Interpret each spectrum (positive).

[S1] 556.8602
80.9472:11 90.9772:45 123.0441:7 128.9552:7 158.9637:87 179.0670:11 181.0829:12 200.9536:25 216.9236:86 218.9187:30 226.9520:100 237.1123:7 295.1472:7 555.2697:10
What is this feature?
Likely inorganic or metal-containing ion. It comes off at 10.4 min.

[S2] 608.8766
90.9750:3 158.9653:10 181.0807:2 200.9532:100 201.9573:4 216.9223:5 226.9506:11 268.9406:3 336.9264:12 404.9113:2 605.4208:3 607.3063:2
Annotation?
Likely inorganic or metal-containing ion. It comes off at 10.4 min.

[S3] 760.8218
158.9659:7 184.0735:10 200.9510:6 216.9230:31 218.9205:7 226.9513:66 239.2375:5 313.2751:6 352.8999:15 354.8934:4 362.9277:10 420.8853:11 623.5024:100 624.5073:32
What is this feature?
Probably not a sample metabolite as such: salt cluster ion, C10H10O20ClNa12+. It comes off at 10.4 min.

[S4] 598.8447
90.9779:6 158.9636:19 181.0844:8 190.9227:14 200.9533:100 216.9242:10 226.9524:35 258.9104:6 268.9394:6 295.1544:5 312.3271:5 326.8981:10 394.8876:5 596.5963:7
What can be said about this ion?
Likely inorganic or metal-containing ion. It comes off at 10.5 min.

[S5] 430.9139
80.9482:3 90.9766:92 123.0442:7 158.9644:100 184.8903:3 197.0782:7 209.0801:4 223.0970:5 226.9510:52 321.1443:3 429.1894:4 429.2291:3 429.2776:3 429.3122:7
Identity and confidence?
Probably not a sample metabolite as such: salt cluster ion, C6H6O12Na7+. It comes off at 10.5 min.

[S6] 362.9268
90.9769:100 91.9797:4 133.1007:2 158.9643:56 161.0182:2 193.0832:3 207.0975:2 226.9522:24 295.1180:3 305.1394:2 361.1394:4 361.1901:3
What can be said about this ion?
Likely inorganic or metal-containing ion. It comes off at 10.6 min.

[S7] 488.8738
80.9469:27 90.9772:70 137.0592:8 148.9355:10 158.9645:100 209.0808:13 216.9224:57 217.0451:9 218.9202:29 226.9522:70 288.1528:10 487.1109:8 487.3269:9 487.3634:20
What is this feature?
Likely inorganic or metal-containing ion. It comes off at 10.6 min.

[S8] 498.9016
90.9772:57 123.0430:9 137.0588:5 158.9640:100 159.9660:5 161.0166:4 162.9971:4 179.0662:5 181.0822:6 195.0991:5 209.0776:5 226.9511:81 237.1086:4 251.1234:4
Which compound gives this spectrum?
Probably not a sample metabolite as such: salt cluster ion, C7H7O14Na8+. It comes off at 10.7 min.

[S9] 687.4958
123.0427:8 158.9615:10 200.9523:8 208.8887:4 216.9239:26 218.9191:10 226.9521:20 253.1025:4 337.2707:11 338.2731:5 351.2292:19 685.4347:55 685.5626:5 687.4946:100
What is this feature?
Ion formula probably C43H68NaO5+. It comes off at 10.7 min.

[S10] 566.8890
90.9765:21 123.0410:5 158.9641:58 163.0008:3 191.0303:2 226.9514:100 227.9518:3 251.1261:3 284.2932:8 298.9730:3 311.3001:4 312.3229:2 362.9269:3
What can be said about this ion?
Likely inorganic or metal-containing ion. It comes off at 10.7 min.

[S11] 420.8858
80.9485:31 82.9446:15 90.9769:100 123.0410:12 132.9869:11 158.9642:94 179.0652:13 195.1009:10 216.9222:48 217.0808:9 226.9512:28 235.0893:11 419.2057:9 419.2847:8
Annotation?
Likely inorganic or metal-containing ion. It comes off at 10.7 min.

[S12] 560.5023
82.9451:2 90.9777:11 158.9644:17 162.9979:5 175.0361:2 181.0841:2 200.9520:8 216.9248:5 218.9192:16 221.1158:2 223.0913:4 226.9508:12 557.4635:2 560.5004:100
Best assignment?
Composition C34H67NNaO3+; not identified further. This ion alone may not settle the call. It comes off at 10.8 min.

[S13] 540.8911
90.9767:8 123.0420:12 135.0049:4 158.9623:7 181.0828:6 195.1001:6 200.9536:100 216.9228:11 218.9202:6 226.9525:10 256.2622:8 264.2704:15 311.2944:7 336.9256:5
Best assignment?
Likely inorganic or metal-containing ion. It comes off at 10.8 min.

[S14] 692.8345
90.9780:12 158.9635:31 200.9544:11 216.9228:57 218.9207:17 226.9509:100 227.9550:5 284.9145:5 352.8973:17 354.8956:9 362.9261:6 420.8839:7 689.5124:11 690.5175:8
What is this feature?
Likely inorganic or metal-containing ion. It comes off at 10.9 min.

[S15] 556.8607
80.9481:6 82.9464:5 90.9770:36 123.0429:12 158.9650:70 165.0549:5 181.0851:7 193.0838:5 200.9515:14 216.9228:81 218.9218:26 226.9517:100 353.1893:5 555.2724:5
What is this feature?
Likely inorganic or metal-containing ion. It comes off at 10.9 min.

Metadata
Organism: Mus musculus
MS platform: maXis
Preparation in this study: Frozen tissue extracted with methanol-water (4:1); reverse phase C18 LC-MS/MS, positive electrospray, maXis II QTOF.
This injection: material: liver; medium: normal chow; method: C18 reverse phase, ESI positive, maXis II; sex: female; latitude and longitude as deposited: 32.88 N, 117.23 W; treatment: gavage of labeled Phe-CA; extract: methanol-water (4:1)
Data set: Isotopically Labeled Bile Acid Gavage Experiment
